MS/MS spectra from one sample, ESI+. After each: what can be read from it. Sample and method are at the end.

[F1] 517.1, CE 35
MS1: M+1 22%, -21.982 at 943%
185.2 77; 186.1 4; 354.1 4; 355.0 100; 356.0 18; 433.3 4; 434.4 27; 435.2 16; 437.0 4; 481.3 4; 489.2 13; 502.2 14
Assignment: Ion formula C22H22NaO13+; adduct and structure open. This ion alone may not settle the call. Eluted at 36.5 min.

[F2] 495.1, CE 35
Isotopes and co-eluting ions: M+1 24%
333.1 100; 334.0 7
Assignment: Ion formula C22H23O13+; adduct and structure open. A better scan would help confirm this. Eluted at 36.8 min.

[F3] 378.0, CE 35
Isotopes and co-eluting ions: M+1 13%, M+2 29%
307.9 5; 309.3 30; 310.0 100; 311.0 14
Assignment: Best ion formula, uncertain: C15H17Cl3N3O2+. The selected precursor is its M+2 isotope peak. Eluted at 38.2 min.

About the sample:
Source given for the study: Lotus japonicus
Acquired on: LTQ-FT (Thermo Fisher Scientific)
Sample: organism: Lotus japonicus; tissue: flower; ecotype: B-129
Project: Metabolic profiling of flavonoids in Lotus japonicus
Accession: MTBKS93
